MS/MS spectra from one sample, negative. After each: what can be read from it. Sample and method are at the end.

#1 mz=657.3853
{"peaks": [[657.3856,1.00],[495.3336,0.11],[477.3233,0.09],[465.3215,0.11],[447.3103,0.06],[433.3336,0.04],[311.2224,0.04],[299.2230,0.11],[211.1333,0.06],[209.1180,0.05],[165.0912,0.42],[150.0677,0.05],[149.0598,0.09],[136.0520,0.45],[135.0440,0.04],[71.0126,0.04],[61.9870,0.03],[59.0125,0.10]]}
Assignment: Losses from the precursor: C6H10O5 to 495.3336, C6H12O6 to 477.3233. Ranked ion formulas (unconfirmed): C35H53N4O8- (97% of fragment height). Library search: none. CE 27.5.

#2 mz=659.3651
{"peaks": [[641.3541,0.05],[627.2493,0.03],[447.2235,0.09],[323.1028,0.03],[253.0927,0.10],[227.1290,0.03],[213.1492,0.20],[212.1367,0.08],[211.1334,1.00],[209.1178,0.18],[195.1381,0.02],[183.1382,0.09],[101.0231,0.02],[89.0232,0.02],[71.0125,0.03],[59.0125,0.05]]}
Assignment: Likely formula C33H56O13 ([M-H]-, ion C33H55O13-). Estimated probability 0.84. CE 27.5.
Peak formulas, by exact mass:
- 183.1382 C11H19O2-
- 209.1178 C12H17O3-
- 211.1334 C12H19O3-
- 213.1492 C12H21O3-
- 253.0927 C9H17O8-
- 447.2235 C21H35O10-
- 641.3541 C33H53O12- loss of H2O

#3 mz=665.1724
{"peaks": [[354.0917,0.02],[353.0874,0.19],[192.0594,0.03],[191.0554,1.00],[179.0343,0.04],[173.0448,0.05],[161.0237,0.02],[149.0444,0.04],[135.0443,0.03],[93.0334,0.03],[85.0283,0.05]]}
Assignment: Likely formula C30H34O17 ([M-H]-, ion C30H33O17-). Estimated probability 0.83. CE 27.5.
Peak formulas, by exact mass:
- 173.0448 C7H9O5-
- 179.0343 C9H7O4-
- 191.0554 C7H11O6-
- 353.0874 C16H17O9-

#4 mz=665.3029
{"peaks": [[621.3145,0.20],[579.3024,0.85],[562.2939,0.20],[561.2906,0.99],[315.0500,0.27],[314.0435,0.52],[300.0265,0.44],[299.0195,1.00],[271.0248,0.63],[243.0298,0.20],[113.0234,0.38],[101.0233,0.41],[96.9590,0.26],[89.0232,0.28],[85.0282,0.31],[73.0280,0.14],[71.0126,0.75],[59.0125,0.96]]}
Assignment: Likely formula C30H50O16 ([M-H]-, ion C30H49O16-). Estimated probability 0.90. CE 27.5.
Peak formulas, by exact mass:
- 113.0234 C5H5O3-
- 243.0298 C13H7O5-
- 300.0265 C15H8O7-•
- 314.0435 C16H10O7-•
- 315.0500 C16H11O7-
- 561.2906 C27H45O12-
- 579.3024 C27H47O13- loss of C3H2O3
- 621.3145 C29H49O14- loss of CO2

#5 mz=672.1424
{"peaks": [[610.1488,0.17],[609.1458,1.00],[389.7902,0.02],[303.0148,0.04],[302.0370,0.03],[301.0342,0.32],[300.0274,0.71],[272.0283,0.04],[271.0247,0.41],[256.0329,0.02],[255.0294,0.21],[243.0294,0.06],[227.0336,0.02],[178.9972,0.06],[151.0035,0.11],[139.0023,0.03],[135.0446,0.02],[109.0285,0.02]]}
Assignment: No formula scored well. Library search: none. CE 27.5.

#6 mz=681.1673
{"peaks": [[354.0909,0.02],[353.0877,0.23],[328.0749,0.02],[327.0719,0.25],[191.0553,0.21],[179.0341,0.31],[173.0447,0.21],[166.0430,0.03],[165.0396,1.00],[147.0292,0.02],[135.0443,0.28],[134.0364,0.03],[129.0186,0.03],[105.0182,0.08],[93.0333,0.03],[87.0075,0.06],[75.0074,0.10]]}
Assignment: Tentative composition C30H33O18-. Estimated probability 0.81. CE 27.5.
Peak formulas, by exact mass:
- 135.0443 C8H7O2-
- 165.0396 C5H9O6-
- 173.0447 C7H9O5-
- 179.0341 C9H7O4-
- 191.0553 C7H11O6-
- 327.0719 C14H15O9-
- 353.0877 C16H17O9-

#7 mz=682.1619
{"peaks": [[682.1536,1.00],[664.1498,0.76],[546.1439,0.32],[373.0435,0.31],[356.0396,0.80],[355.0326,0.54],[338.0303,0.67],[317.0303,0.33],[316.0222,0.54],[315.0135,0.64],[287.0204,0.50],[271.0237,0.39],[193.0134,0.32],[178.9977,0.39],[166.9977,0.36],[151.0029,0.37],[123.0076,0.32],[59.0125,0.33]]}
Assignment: Losses from the precursor: H2O to 664.1498. No formula scored well. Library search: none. CE 27.5.

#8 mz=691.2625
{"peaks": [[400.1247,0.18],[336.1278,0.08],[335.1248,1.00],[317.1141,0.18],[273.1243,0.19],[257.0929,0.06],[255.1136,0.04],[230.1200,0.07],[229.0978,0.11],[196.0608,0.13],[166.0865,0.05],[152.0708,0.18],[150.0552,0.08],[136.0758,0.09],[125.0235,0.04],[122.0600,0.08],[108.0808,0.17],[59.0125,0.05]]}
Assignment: Tentative composition C35H39N4O11-. Estimated probability 0.51. CE 27.5.
Peak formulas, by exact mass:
- 125.0235 C6H5O3-
- 136.0758 C8H10NO-
- 150.0552 C8H8NO2-
- 152.0708 C8H10NO2-
- 166.0865 C9H12NO2-
- 196.0608 C9H10NO4-
- 229.0978 C13H13N2O2-
- 255.1136 C15H15N2O2-
- 257.0929 C14H13N2O3-
- 273.1243 C15H17N2O3-
- 317.1141 C16H17N2O5-
- 335.1248 C16H19N2O6-
- 400.1247 C17H22NO10-

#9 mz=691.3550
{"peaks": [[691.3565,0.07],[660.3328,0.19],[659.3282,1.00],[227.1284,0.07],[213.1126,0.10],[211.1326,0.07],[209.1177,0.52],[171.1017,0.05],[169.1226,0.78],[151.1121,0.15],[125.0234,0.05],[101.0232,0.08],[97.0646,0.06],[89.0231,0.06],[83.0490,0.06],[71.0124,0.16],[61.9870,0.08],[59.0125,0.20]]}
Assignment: Tentatively the lipid MGDG 24:3;O5 (C33H56O15, [M-H]-). Estimated probability 0.56. CE 27.5.
Peak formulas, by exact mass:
- 125.0234 C6H5O3-
- 151.1121 C10H15O-
- 169.1226 C10H17O2-
- 171.1017 C9H15O3-
- 209.1177 C12H17O3-
- 213.1126 C11H17O4-
- 227.1284 C12H19O4-
- 659.3282 C32H51O14- loss of CH4O
- 691.3565 precursor

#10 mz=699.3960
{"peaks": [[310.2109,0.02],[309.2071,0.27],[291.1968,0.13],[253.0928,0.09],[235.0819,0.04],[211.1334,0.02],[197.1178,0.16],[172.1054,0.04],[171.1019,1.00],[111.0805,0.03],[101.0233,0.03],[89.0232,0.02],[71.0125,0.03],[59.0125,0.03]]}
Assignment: Likely formula C36H60O13 ([M-H]-, ion C36H59O13-). Estimated probability 0.83. CE 27.5.
Peak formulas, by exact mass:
- 171.1019 C9H15O3-
- 197.1178 C11H17O3-
- 235.0819 C9H15O7-
- 253.0928 C9H17O8-
- 291.1968 C18H27O3-
- 309.2071 C18H29O4-

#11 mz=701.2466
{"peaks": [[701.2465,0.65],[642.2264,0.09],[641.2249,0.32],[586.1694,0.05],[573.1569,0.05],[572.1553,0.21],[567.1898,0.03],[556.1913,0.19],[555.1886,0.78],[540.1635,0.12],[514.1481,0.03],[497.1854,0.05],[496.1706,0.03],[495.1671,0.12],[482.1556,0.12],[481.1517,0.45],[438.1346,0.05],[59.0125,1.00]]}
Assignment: Losses from the precursor: C2H4O2 to 641.2249, C6H10O4 to 555.1886. No formula scored well. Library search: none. CE 27.5.

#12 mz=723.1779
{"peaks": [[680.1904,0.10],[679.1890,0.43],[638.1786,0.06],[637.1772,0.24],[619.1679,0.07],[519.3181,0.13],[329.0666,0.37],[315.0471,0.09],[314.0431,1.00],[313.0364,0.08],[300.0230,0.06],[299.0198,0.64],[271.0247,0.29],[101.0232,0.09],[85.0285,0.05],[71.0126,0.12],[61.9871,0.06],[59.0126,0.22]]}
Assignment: Likely formula C32H36O19 ([M-H]-, ion C32H35O19-). Estimated probability 0.80. CE 27.5.
Peak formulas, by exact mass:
- 85.0285 C4H5O2-
- 313.0364 C16H9O7-
- 314.0431 C16H10O7-•
- 329.0666 C17H13O7-
- 619.1679 C29H31O15-
- 637.1772 C29H33O16- loss of C3H2O3
- 679.1890 C31H35O17- loss of CO2

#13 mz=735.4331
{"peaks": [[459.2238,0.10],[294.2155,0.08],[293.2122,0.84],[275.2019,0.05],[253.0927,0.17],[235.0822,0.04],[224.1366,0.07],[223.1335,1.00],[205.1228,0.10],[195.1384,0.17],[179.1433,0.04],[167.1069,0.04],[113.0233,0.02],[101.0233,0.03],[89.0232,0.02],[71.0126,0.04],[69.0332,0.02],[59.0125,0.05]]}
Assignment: Tentative composition C40H63O12-. Estimated probability 0.51. CE 27.5.
Peak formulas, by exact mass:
- 195.1384 C12H19O2-
- 205.1228 C13H17O2-
- 223.1335 C13H19O3-
- 253.0927 C9H17O8-
- 275.2019 C18H27O2-
- 293.2122 C18H29O3-
- 459.2238 C22H35O10-

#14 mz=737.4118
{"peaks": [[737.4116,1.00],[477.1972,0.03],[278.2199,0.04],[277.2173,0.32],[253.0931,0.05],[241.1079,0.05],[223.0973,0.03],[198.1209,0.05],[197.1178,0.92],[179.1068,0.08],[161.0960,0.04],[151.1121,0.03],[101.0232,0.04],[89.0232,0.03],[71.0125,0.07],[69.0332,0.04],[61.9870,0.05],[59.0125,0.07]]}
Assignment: Likely formula C39H62O13 ([M-H]-, ion C39H61O13-). Estimated probability 0.77. CE 27.5.
Peak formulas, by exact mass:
- 179.1068 C11H15O2-
- 197.1178 C11H17O3-
- 241.1079 C12H17O5-
- 253.0931 C9H17O8-
- 277.2173 C18H29O2-
- 737.4116 precursor

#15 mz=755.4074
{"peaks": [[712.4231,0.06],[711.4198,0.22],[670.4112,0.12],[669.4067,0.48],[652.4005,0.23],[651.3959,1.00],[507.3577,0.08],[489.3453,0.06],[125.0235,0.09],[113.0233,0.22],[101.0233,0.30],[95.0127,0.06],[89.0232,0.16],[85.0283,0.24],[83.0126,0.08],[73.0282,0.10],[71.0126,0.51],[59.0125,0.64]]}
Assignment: Losses from the precursor: CO2 to 711.4198, C3H2O3 to 669.4067. No formula scored well. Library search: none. CE 27.5.

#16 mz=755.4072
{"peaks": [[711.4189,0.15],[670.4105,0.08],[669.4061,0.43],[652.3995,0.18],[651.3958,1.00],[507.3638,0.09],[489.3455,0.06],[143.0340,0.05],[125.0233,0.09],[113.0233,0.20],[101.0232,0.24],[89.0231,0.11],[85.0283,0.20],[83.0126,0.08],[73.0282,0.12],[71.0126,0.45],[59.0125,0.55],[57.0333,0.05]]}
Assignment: Losses from the precursor: CO2 to 711.4189, C3H2O3 to 669.4061. No formula scored well. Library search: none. CE 27.5.

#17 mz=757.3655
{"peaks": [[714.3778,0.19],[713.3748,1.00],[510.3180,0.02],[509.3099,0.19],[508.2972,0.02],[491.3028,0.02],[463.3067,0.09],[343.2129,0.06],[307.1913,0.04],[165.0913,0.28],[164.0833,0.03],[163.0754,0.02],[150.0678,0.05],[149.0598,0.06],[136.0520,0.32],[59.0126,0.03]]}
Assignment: Tentative composition C37H57O16-. Estimated probability 0.63. CE 27.5.
Peak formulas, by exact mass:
- 136.0520 C8H8O2-•
- 149.0598 C9H9O2-
- 165.0913 C10H13O2-
- 307.1913 C18H27O4-
- 343.2129 C18H31O6-
- 463.3067 C27H43O6-
- 509.3099 C28H45O8-
- 713.3748 C36H57O14- loss of CO2

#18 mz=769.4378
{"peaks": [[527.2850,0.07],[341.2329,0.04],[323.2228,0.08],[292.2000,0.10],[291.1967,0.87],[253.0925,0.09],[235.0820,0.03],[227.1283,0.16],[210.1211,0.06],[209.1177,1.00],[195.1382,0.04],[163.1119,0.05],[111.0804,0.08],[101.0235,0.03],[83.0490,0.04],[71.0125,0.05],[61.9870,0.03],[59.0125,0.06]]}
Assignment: Tentatively the lipid MGDG 31:5;O4 (C40H66O14, [M-H]-). Estimated probability 0.51. CE 27.5.
Peak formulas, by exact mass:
- 163.1119 C11H15O-
- 195.1382 C12H19O2-
- 209.1177 C12H17O3-
- 227.1283 C12H19O4-
- 253.0925 C9H17O8-
- 291.1967 C18H27O3-
- 323.2228 C19H31O4-
- 341.2329 C19H33O5-
- 527.2850 C27H43O10-

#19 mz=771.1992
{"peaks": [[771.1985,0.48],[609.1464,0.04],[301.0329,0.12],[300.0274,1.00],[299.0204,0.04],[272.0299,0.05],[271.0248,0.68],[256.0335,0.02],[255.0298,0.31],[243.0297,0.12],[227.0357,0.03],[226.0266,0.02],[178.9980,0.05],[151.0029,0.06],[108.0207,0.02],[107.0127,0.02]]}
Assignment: Tentatively CC1OC(OCC2OC(Oc3c(-c4ccc(O)c(O)c4)oc4cc(O)cc(O)c4c3=O)C(O)C(O)C2OC2OC(CO)C(O)C(O)C2O)C(O)C(O)C1O or a related isomer (C33H40O21, [M-H]-). Class: Flavonoids. Estimated probability 0.53. CE 27.5.
Peak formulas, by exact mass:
- 243.0297 C13H7O5-
- 300.0274 C15H8O7-•
- 771.1985 precursor
Possible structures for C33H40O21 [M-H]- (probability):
- quercetin-3-O-glc-1-3-rham-1-6-glucoside, CC1OC(OCC2OC(Oc3c(-c4ccc(O)c(O)c4)oc4cc(O)cc(O)c4c3=O)C(O)C(O)C2O)C(O)C(OC2OC(CO)C(O)C(O)C2O)C1O, p=19%
- Peruvianoside III, CC1OC(OCC2OC(Oc3c(-c4ccc(O)c(O)c4)oc4cc(O)cc(O)c4c3=O)C(OC3OC(CO)C(O)C(O)C3O)C(O)C2O)C(O)C(O)C1O, p=17%
- Quercetin 3-(2G-rhamnosylgentiobioside), CC1OC(OC2C(Oc3c(-c4ccc(O)c(O)c4)oc4cc(O)cc(O)c4c3=O)OC(COC3OC(CO)C(O)C(O)C3O)C(O)C2O)C(O)C(O)C1O, p=7%
- CC1OC(OCC2OC(Oc3c(-c4ccc(O)c(O)c4)oc4cc(O)cc(O)c4c3=O)C(O)C(O)C2OC2OC(CO)C(O)C(O)C2O)C(O)C(O)C1O, p=3%
- not listed, p=54%

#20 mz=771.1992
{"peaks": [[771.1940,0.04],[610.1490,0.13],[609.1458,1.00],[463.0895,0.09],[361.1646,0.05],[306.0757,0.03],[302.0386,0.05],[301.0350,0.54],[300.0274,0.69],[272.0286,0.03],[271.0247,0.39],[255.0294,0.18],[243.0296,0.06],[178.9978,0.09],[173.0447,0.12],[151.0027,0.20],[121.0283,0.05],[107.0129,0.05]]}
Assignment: Tentatively CC1OC(OCC2OC(Oc3c(-c4ccc(O)c(O)c4)oc4cc(O)cc(O)c4c3=O)C(O)C(O)C2OC2OC(CO)C(O)C(O)C2O)C(O)C(O)C1O or a related isomer (C33H40O21, [M-H]-). Estimated probability 0.52. CE 27.5.
Peak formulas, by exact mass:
- 173.0447 C7H9O5-
- 243.0296 C13H7O5-
- 300.0274 C15H8O7-•
- 301.0350 C15H9O7-
- 361.1646 C20H25O6-
- 463.0895 C21H19O12-
- 609.1458 C27H29O16-
- 771.1940 precursor

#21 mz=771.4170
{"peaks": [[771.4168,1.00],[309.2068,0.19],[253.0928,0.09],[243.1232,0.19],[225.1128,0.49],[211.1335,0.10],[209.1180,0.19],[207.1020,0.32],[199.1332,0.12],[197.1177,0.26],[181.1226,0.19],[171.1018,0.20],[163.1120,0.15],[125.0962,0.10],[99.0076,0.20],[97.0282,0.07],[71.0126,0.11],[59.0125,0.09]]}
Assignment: Tentatively the lipid MGDG 30:5;O5 (C39H64O15, [M-H]-). Estimated probability 0.56. CE 27.5.
Peak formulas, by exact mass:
- 125.0962 C8H13O-
- 163.1120 C11H15O-
- 171.1018 C9H15O3-
- 181.1226 C11H17O2-
- 197.1177 C11H17O3-
- 199.1332 C11H19O3-
- 207.1020 C12H15O3-
- 209.1180 C12H17O3-
- 211.1335 C12H19O3-
- 225.1128 C12H17O4-
- 243.1232 C12H19O5-
- 253.0928 C9H17O8-
- 309.2068 C18H29O4-
- 771.4168 precursor

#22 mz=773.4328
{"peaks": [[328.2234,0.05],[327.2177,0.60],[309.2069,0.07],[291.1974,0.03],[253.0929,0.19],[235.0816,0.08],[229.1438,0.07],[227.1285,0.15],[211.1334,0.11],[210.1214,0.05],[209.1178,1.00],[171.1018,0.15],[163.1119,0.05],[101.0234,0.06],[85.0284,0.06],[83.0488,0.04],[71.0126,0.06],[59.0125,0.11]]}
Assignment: Tentative composition C39H65O15-. Estimated probability 0.59. CE 27.5.
Peak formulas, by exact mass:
- 101.0234 C4H5O3-
- 163.1119 C11H15O-
- 171.1018 C9H15O3-
- 209.1178 C12H17O3-
- 211.1334 C12H19O3-
- 227.1285 C12H19O4-
- 229.1438 C12H21O4-
- 235.0816 C9H15O7-
- 253.0929 C9H17O8-
- 309.2069 C18H29O4-
- 327.2177 C18H31O5-

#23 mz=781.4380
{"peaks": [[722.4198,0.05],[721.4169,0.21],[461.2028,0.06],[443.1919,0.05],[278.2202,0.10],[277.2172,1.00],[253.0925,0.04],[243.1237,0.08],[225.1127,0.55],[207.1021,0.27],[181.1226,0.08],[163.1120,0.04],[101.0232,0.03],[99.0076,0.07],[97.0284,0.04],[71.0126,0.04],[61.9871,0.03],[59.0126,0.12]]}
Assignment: Tentative composition C41H65O14-. Estimated probability 0.58. CE 27.5.
Peak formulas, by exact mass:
- 163.1120 C11H15O-
- 181.1226 C11H17O2-
- 207.1021 C12H15O3-
- 225.1127 C12H17O4-
- 243.1237 C12H19O5-
- 277.2172 C18H29O2-
- 443.1919 C21H31O10-
- 461.2028 C21H33O11-
- 721.4169 C39H61O12- loss of C2H4O2

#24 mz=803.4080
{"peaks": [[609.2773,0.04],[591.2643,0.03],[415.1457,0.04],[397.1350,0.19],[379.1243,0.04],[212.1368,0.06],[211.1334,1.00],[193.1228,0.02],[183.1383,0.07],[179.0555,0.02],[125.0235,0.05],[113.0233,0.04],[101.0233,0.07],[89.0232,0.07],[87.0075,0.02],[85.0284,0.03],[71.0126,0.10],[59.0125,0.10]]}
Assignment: Likely formula C39H64O17 ([M-H]-, ion C39H63O17-). Estimated probability 0.87. CE 27.5.
Peak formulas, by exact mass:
- 125.0235 C6H5O3-
- 183.1383 C11H19O2-
- 211.1334 C12H19O3-
- 397.1350 C15H25O12-
- 415.1457 C15H27O13-

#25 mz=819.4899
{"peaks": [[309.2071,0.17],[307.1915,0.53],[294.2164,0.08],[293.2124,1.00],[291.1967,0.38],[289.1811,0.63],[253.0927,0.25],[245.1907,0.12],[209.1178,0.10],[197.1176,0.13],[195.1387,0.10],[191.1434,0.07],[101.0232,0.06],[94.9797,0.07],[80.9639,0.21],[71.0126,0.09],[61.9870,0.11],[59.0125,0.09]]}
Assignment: Tentative composition C45H71O13-. Estimated probability 0.58. CE 27.5.
Peak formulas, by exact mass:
- 191.1434 C13H19O-
- 195.1387 C12H19O2-
- 197.1176 C11H17O3-
- 209.1178 C12H17O3-
- 245.1907 C17H25O-
- 253.0927 C9H17O8-
- 289.1811 C18H25O3-
- 291.1967 C18H27O3-
- 293.2124 C18H29O3-
- 307.1915 C18H27O4-
- 309.2071 C18H29O4-

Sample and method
Species named by the depositors: Dioscorea bulbifera
Acquired on: Q Exactive
Dataset: Reference metabolome of Dioscorea bulbifera, several tissues, redundant spectra removed
